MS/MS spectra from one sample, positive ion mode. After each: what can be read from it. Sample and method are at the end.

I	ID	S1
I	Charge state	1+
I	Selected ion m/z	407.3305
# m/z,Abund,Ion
55.0547,5,C4H7+
81.0699,10,C6H9+
95.0856,27,C7H11+
107.0856,30,C8H11+
109.1011,21,C8H13+
119.0858,27,C9H11+
121.1012,23,C9H13+
131.0856,7,C10H11+
133.1011,22,C10H13+
135.1167,11,C10H15+
145.1010,30,C11H13+
147.1160,11,C11H15+
149.1329,8,C11H17+
159.1169,22,C12H15+
161.1324,29,C12H17+
163.1482,11,C12H19+
173.1322,27,C13H17+
175.1478,8,C13H19+
187.1479,37,C14H19+
189.1646,12,C14H21+
199.1476,21,C15H19+
201.1626,54,
203.1792,22,C15H23+
205.1586,8,C14H21O+
215.1797,7,C16H23+
219.1738,6,C15H23O+
389.3207,8,C29H41+ (H2O lost)
407.3301,100,precursor
ID: The ion is C29H43O+. Eluted at 6.7 min.

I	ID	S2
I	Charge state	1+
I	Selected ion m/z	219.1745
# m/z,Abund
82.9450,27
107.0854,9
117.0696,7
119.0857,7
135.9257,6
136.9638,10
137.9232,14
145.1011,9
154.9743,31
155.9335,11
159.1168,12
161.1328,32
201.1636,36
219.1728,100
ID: Neutral losses: H2O to 201.1636. Small ions: 161.1328 C12H17+, 159.1168 C12H15+, 145.1011 C11H13+, 119.0857 C9H11+, 117.0696 C9H9+, 107.0854 C8H11+. No formula scored well. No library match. Eluted at 8.0 min.

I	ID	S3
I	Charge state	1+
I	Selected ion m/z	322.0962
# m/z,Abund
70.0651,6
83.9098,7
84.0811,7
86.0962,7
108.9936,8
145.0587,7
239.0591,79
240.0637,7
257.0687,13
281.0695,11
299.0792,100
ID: Small ions: 86.0962 C5H12N+, 84.0811 C5H10N+, 70.0651 C4H8N+. No formula scored well. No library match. Eluted at 2.7 min.

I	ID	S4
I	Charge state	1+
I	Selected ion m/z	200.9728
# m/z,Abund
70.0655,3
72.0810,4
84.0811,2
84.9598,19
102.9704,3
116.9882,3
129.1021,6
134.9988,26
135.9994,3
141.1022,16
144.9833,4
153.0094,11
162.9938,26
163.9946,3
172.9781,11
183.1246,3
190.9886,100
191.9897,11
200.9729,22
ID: Reads as calcium adduct ion (CaC8H3NO3+). Eluted at 0.2 min.

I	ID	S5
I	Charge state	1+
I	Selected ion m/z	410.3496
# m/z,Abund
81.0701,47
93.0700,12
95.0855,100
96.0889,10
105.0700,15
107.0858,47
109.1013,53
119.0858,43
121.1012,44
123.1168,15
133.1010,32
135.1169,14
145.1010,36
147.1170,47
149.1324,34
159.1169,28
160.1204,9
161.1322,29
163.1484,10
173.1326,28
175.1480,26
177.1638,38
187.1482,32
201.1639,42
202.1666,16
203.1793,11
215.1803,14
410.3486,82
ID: The ion is C29H45O+. The selected precursor is its M+1 isotope peak. Eluted at 5.9 min.

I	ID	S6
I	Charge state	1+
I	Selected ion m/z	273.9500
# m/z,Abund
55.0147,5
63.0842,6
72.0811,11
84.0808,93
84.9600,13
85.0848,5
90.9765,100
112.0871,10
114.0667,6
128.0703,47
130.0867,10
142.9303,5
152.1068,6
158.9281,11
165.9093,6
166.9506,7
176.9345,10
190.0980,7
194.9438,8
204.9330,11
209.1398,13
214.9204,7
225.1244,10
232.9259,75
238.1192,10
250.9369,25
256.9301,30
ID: Small ions: 72.0811 C4H10N+. No formula scored well. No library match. Eluted at 0.2 min.

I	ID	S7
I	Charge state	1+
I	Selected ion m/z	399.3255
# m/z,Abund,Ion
54.0782,12,
85.0650,26,C5H9O+
93.0699,22,C7H9+
107.0855,65,C8H11+
109.1010,18,C8H13+
119.0854,27,C9H11+
125.0961,71,C8H13O+
168.1023,81,
180.9640,16,
287.2373,22,C20H31O+
353.6906,20,
381.3132,29,
399.3252,100,precursor
ID: Best ion formula, uncertain: C27H43O2+. Eluted at 4.3 min.
Candidates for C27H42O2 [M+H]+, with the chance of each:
- 24-keto-25dehydrocholesterol, C=C(C)C(=O)CCC(C)C1CCC2C3CC=C4CC(O)CCC4(C)C3CCC12C 0.06
- C=C(C)C(=O)CCC(C)C1CCC2C3CC(=O)C4CCCCC4(C)C3CCC12C 0.05
- CC(CCC(=O)C1CC1)C1CCC2C3CC=C4CC(O)CCC4(C)C3CCC12C 0.03
- C=C(C)C(=O)CCC(C)C1CCC2C3C(=O)CC4CCCCC4(C)C3CCC12C 0.03
- none of these 0.83

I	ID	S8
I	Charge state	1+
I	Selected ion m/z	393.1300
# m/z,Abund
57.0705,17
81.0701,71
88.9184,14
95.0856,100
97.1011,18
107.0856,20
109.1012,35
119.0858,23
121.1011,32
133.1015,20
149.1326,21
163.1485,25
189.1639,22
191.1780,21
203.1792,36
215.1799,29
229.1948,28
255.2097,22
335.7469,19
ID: Small ions: 163.1485 C12H19+, 149.1326 C11H17+, 133.1015 C10H13+, 121.1011 C9H13+, 119.0858 C9H11+, 109.1012 C8H13+, 107.0856 C8H11+, 97.1011 C7H13+, 95.0856 C7H11+, 81.0701 C6H9+, 57.0705 C4H9+. Candidate ion formulas, none certain: C18H26KO7+ 0.22. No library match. Eluted at 7.9 min.

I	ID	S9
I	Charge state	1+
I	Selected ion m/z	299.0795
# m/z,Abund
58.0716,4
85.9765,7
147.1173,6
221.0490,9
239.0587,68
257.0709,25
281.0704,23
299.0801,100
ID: Likely metal adduct ion. Eluted at 2.7 min.

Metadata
Sample origin: Rattus norvegicus
MS platform: Q Exactive
Study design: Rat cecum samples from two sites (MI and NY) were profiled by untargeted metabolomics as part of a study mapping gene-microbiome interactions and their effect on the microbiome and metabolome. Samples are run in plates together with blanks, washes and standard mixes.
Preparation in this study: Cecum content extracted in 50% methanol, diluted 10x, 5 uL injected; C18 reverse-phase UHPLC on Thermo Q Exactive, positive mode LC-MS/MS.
Setting: site MI
Material: cecum
Extract: 50% MeOH
Method: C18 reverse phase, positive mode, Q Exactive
Data set: CMI - SEED - Cecum Metabolomics
MassIVE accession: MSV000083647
